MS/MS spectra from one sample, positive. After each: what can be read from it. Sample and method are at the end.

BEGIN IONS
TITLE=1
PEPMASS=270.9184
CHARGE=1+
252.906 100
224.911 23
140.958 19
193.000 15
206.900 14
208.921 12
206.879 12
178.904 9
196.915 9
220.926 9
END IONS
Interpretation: Likely inorganic or metal-containing ion. RT 55 s.

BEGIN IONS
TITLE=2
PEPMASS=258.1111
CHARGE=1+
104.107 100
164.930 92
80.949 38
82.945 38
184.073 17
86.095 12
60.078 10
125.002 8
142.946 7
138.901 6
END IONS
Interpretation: Composition C8H21NO6P+; not identified further. A better scan would help confirm this. Some main peaks are unassigned, so the spectrum may be mixed. RT 78 s.

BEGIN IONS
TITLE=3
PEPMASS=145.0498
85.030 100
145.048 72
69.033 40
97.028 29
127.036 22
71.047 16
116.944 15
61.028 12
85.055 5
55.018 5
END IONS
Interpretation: No formula scored well. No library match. RT 106 s.

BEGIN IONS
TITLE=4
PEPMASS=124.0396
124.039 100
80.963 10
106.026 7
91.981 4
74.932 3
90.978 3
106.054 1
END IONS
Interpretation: Tentative composition C6H6NO2+. RT 131 s.

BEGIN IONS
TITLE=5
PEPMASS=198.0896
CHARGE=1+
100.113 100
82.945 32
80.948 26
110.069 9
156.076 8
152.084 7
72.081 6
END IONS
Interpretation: Neutral losses: H3PO4 to 100.113. No formula scored well. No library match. RT 90 s.

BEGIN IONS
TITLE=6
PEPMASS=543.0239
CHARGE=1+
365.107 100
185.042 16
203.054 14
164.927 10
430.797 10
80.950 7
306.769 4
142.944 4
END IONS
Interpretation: Likely inorganic or metal-containing ion. RT 89 s.

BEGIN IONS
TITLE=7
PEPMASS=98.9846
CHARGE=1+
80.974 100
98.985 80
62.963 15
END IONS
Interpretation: Tentative composition C2H4KO2+. RT 140 s.
Structure candidates for C2H4O2 [M+K]+, most likely first: acetate, CC(=O)O 0.27; other 0.73
Peak assignments: m/z 62.963 C2K+ loss of 2 H2O; m/z 80.974 C2H2KO+ loss of H2O; m/z 98.985 precursor

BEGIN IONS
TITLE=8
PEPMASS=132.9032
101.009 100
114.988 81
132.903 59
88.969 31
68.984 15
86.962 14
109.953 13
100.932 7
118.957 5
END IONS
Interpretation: Likely inorganic or metal-containing ion. RT 61 s.

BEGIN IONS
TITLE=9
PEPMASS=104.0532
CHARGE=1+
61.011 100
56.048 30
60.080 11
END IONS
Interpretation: Composition C4H10NS+; not identified further. A better scan would help confirm this. RT 119 s.
Peak assignments: m/z 61.011 C2H5S+ loss of C2H5N

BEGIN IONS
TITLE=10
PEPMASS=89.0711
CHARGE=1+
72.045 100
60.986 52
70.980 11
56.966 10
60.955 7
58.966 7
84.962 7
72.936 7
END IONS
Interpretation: Ion C3H9N2O+, likely [M+H]+ of C3H8N2O; structure open. RT 161 s.
Structure candidates for C3H8N2O [M+H]+, most likely first: 1,1-Dimethylurea, CN(C)C(N)=O 0.14; alaninamide, CC(N)C(N)=O 0.08; beta-alaninamide, NCCC(N)=O 0.03; other 0.75
Peak assignments: m/z 72.045 C3H6NO+ loss of NH3

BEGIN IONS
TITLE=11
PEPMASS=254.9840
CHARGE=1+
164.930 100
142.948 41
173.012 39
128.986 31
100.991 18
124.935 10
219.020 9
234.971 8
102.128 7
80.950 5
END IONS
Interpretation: Likely inorganic or metal-containing ion. RT 120 s.

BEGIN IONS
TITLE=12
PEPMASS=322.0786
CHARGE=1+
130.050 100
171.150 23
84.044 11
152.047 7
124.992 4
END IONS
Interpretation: No formula scored well. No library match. RT 149 s.

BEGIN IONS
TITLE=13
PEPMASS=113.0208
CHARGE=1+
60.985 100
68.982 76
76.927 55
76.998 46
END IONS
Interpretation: Likely inorganic or metal-containing ion. RT 111 s.

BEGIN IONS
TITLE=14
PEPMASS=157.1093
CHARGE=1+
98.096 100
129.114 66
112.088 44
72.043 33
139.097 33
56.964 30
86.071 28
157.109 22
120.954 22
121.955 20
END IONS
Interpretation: Tentative composition C6H13N4O+. RT 108 s.

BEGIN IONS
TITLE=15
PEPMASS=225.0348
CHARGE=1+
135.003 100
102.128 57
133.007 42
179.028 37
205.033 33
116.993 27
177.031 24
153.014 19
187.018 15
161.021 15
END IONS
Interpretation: Neutral losses: CH2O2 to 179.028, CH4S to 177.031. No formula scored well. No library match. RT 118 s.

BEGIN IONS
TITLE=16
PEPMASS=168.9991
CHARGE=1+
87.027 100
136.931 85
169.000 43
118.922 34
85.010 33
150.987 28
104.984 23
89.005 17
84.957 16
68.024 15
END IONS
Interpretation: Tentative composition C4H9O3S2+. RT 184 s.

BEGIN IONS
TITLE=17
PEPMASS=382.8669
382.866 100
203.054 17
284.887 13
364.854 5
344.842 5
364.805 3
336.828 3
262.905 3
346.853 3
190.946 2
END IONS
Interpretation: Likely inorganic or metal-containing ion. RT 94 s.

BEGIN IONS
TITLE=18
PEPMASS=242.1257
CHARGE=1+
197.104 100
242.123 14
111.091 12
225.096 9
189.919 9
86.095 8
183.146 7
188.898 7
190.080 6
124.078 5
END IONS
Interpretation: Neutral losses: CH3NO to 197.104. No formula scored well. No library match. RT 180 s.

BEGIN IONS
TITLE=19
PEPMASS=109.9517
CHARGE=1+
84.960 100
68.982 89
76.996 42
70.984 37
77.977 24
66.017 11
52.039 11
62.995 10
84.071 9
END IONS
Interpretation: Likely inorganic or metal-containing ion. RT 63 s.

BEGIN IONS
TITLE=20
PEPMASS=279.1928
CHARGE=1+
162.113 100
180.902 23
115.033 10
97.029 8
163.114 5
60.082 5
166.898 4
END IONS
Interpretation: Tentative formulas, best first: C12H27N2O5+ (43% of fragment height). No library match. RT 83 s.

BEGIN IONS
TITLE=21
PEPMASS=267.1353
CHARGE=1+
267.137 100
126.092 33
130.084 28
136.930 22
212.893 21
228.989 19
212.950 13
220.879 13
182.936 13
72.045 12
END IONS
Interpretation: No formula scored well. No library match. RT 182 s.

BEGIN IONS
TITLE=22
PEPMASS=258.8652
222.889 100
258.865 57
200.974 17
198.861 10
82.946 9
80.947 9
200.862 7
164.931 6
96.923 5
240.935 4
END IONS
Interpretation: Likely inorganic or metal-containing ion. RT 96 s.

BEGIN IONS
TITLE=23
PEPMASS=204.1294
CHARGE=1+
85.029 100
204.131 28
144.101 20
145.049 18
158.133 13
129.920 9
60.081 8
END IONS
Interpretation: No formula scored well. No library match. RT 158 s.

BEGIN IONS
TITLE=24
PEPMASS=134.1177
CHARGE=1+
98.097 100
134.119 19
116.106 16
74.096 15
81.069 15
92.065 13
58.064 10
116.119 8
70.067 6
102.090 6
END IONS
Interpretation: Likely Diisopropanolamine, CC(O)CNCC(C)O (C6H15NO2, [M+H]+). Likely class: Organooxygen compounds. A better scan would help confirm this. RT 91 s.
Structure candidates for C6H15NO2 [M+H]+, most likely first: Diisopropanolamine, CC(O)CNCC(C)O 0.84; other 0.16
Peak assignments: m/z 58.064 C3H8N+ loss of C3H8O2; m/z 74.096 C4H12N+ loss of C2H4O2; m/z 98.097 C6H12N+ loss of 2 H2O; m/z 134.119 precursor

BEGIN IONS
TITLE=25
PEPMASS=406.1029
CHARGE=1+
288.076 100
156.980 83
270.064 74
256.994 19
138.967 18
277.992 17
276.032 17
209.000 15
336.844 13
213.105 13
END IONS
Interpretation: Tentative formulas, best first: C14H21N3O9P+ (65% of fragment height). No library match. RT 168 s.

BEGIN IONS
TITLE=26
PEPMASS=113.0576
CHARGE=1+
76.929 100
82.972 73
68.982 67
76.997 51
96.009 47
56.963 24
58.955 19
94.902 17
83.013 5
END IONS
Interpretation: No formula scored well. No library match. RT 150 s.

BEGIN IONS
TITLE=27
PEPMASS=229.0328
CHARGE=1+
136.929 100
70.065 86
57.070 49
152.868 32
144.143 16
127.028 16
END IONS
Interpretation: No formula scored well. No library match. RT 91 s.

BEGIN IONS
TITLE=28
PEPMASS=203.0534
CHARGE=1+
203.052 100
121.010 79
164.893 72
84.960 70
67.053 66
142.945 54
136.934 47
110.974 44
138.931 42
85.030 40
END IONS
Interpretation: Tentative composition C6H12NaO6+. The call may need more than this one scan. Some main peaks are unassigned, so the spectrum may be mixed. RT 136 s.

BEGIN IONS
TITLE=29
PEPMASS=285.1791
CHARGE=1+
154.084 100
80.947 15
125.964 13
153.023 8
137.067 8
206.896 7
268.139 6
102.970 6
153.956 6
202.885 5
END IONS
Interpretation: Tentative composition C12H26N2NaO4+. RT 177 s.
Peak assignments: m/z 154.084 C6H13NNaO2+ loss of C6H13NO2

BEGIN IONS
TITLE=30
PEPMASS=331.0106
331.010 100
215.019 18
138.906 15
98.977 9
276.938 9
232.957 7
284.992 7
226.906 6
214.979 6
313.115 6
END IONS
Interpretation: Likely inorganic or metal-containing ion. RT 106 s.

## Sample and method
Sample origin: Mus musculus
Mass spectrometer: 6545 Q-TOF LC/MS
Treatment: sham (no EV treatment)
Latitude and longitude as deposited: 40.00 N, 83.02 W
Health: ARDS model
Extract: chloroform-methanol-water (1:3:1)
Material: bronchoalveolar lavage fluid
Study: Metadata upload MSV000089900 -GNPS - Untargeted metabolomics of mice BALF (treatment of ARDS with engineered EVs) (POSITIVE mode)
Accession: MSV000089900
